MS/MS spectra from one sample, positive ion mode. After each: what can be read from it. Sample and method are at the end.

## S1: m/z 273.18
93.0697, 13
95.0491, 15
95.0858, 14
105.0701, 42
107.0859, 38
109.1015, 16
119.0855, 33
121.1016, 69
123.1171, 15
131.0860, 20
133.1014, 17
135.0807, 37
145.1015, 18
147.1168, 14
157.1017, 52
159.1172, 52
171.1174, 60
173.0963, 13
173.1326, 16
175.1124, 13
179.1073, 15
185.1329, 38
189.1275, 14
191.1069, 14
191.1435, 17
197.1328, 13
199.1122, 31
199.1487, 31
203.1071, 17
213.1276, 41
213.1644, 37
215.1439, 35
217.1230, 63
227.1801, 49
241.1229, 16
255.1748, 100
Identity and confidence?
By mass alone: 123.1171 C9H15+, 121.1016 C9H13+, 109.1015 C8H13+, 107.0859 C8H11+, 95.0858 C7H11+, 95.0491 C6H7O+, 93.0697 C7H9+. No confident formula. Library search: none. It comes off at 10.6 min.

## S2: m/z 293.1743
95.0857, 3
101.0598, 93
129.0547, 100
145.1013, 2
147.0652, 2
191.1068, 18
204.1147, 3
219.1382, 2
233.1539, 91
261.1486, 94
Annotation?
By mass alone: 129.0547 C6H9O3+, 101.0598 C5H9O2+. No confident formula. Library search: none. It comes off at 10.6 min.

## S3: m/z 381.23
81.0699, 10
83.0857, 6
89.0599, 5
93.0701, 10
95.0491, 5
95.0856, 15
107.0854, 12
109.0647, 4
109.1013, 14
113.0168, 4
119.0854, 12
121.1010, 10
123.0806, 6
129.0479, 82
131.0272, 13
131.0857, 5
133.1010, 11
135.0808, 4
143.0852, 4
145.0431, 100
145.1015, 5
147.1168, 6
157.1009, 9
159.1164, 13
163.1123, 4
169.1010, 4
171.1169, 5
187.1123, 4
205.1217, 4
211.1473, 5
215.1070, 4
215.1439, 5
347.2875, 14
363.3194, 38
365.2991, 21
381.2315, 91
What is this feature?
By mass alone: 159.1164 C12H15+, 147.1168 C11H15+, 133.1010 C10H13+, 123.0806 C8H11O+, 121.1010 C9H13+, 119.0854 C9H11+, 109.1013 C8H13+, 107.0854 C8H11+, 95.0856 C7H11+, 95.0491 C6H7O+, 93.0701 C7H9+, 89.0599 C4H9O2+, 83.0857 C6H11+, 81.0699 C6H9+. No confident formula. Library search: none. It comes off at 10.6 min.

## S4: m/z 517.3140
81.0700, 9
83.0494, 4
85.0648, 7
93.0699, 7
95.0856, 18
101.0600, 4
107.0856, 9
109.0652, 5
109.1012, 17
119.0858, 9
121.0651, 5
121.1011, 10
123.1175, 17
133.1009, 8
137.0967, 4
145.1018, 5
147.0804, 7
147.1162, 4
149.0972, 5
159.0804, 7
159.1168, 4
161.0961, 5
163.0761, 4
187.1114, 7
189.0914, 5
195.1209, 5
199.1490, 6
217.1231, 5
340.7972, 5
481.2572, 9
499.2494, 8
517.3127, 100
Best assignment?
By mass alone: 159.1168 C12H15+, 137.0967 C9H13O+, 133.1009 C10H13+, 123.1175 C9H15+, 121.1011 C9H13+, 121.0651 C8H9O+, 119.0858 C9H11+, 109.1012 C8H13+, 109.0652 C7H9O+, 107.0856 C8H11+, 101.0600 C5H9O2+, 95.0856 C7H11+, 93.0699 C7H9+, 85.0648 C5H9O+, 83.0494 C5H7O+, 81.0700 C6H9+. No confident formula. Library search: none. It comes off at 10.7 min.

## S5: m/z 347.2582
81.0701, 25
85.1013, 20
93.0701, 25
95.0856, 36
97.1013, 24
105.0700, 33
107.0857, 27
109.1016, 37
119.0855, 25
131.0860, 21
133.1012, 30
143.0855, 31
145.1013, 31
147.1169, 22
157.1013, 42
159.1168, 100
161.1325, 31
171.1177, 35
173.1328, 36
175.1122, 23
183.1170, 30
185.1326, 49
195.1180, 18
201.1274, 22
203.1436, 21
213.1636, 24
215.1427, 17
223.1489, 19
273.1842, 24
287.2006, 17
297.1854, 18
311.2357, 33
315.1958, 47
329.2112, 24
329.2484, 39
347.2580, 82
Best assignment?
By mass alone: 173.1328 C13H17+, 171.1177 C13H15+, 161.1325 C12H17+, 159.1168 C12H15+, 147.1169 C11H15+, 143.0855 C11H11+, 133.1012 C10H13+, 131.0860 C10H11+, 119.0855 C9H11+, 109.1016 C8H13+, 107.0857 C8H11+, 105.0700 C8H9+, 97.1013 C7H13+, 95.0856 C7H11+, 93.0701 C7H9+, 85.1013 C6H13+, 81.0701 C6H9+. No confident formula. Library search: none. It comes off at 10.7 min.

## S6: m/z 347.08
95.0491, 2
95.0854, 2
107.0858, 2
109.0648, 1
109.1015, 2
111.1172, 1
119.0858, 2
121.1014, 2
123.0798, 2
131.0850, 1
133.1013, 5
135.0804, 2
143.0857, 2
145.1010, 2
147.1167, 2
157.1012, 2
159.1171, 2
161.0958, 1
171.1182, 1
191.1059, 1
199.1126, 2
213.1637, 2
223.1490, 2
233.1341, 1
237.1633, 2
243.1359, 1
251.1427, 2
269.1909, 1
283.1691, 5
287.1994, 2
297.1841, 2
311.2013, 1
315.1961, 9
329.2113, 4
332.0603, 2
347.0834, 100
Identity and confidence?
By mass alone: 159.1171 C12H15+, 147.1167 C11H15+, 143.0857 C11H11+, 135.0804 C9H11O+, 133.1013 C10H13+, 131.0850 C10H11+, 121.1014 C9H13+, 119.0858 C9H11+, 111.1172 C8H15+, 109.1015 C8H13+, 109.0648 C7H9O+, 107.0858 C8H11+, 95.0854 C7H11+, 95.0491 C6H7O+. No confident formula. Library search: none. It comes off at 10.8 min.

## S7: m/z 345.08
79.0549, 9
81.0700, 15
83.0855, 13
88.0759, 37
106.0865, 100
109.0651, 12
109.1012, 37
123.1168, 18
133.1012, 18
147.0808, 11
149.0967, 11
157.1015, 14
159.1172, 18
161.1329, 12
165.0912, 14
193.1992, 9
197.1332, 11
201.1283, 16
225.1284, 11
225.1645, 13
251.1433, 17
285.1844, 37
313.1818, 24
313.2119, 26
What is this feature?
By mass alone: 159.1172 C12H15+, 149.0967 C10H13O+, 133.1012 C10H13+, 123.1168 C9H15+, 109.1012 C8H13+, 109.0651 C7H9O+, 106.0865 C4H12NO2+, 88.0759 C4H10NO+, 83.0855 C6H11+, 81.0700 C6H9+, 79.0549 C6H7+. No confident formula. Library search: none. It comes off at 10.9 min.

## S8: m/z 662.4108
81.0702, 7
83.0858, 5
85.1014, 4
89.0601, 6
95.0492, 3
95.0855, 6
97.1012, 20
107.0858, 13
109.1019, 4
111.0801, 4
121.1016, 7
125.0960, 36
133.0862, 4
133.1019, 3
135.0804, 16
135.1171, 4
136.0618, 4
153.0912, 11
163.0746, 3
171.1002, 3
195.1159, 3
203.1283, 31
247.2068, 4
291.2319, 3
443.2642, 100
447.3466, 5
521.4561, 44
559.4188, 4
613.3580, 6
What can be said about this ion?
By mass alone: 135.0804 C9H11O+, 125.0960 C8H13O+, 121.1016 C9H13+, 107.0858 C8H11+, 97.1012 C7H13+, 95.0855 C7H11+, 89.0601 C4H9O2+, 83.0858 C6H11+, 81.0702 C6H9+. No confident formula. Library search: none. It comes off at 10.9 min.

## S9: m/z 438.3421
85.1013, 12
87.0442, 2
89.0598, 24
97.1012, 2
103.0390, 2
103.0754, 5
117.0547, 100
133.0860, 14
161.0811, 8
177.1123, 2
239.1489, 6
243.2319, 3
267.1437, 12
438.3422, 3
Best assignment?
By mass alone: 161.0811 C7H13O4+, 133.0860 C6H13O3+, 117.0547 C5H9O3+, 103.0754 C5H11O2+, 89.0598 C4H9O2+, 85.1013 C6H13+. Possible markers: 89.0598 (polyethylene glycol unit). No confident formula. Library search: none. It comes off at 11.0 min.

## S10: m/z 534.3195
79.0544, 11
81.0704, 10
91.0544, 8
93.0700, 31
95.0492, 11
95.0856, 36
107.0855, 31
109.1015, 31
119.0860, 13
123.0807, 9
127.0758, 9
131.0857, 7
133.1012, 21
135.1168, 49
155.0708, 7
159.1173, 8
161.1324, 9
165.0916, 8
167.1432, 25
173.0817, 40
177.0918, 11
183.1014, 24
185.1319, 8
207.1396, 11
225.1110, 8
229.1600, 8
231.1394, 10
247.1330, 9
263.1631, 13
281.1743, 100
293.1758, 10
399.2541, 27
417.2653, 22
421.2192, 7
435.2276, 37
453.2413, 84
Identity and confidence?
By mass alone: 167.1432 C11H19O+, 165.0916 C10H13O2+, 161.1324 C12H17+, 159.1173 C12H15+, 155.0708 C8H11O3+, 135.1168 C10H15+, 133.1012 C10H13+, 131.0857 C10H11+, 127.0758 C7H11O2+, 123.0807 C8H11O+, 119.0860 C9H11+, 109.1015 C8H13+, 107.0855 C8H11+, 95.0856 C7H11+, 95.0492 C6H7O+, 93.0700 C7H9+, 91.0544 C7H7+, 81.0704 C6H9+, 79.0544 C6H7+. No confident formula. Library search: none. It comes off at 11.0 min.

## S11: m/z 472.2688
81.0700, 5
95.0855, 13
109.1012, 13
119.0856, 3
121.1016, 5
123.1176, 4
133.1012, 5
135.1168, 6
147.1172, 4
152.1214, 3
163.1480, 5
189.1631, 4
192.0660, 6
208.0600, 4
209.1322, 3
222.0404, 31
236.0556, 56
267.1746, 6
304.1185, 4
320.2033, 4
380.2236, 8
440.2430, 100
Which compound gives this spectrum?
By mass alone: 135.1168 C10H15+, 121.1016 C9H13+, 109.1012 C8H13+, 95.0855 C7H11+, 81.0700 C6H9+. No confident formula. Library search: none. It comes off at 11.1 min.

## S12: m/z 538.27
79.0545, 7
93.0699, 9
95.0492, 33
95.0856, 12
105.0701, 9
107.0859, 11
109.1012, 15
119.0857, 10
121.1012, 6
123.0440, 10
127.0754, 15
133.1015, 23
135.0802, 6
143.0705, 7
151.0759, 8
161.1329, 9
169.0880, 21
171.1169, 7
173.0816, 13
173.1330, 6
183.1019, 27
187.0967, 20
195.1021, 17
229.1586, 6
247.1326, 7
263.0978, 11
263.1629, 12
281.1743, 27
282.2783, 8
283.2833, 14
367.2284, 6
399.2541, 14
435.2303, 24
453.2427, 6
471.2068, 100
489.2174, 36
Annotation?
By mass alone: 173.1330 C13H17+, 171.1169 C13H15+, 161.1329 C12H17+, 151.0759 C9H11O2+, 143.0705 C7H11O3+, 133.1015 C10H13+, 127.0754 C7H11O2+, 123.0440 C7H7O2+, 121.1012 C9H13+, 119.0857 C9H11+, 109.1012 C8H13+, 107.0859 C8H11+, 105.0701 C8H9+, 95.0856 C7H11+, 95.0492 C6H7O+, 93.0699 C7H9+, 79.0545 C6H7+. No confident formula. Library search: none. It comes off at 11.1 min.

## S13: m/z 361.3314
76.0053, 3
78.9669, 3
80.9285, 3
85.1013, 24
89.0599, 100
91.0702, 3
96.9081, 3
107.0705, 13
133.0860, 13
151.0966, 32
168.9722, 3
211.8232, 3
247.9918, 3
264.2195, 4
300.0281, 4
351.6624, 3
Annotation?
By mass alone: 151.0966 C6H15O4+, 133.0860 C6H13O3+, 107.0705 C4H11O3+, 89.0599 C4H9O2+, 85.1013 C6H13+. Possible markers: 89.0599 (polyethylene glycol unit). No confident formula. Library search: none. It comes off at 11.6 min.

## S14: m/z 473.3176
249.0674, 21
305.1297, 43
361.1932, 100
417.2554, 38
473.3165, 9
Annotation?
No confident formula. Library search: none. It comes off at 11.9 min.

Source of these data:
Source given for the study: environmental samples
Mass spectrometer: Q Exactive
Sample: method: C18 reverse phase, positive ESI, Q Exactive; extract: PPL solid-phase extraction, methanol elution; material: seawater dissolved organic matter; latitude and longitude as deposited: 34.85 N, 121.45 W
Dataset: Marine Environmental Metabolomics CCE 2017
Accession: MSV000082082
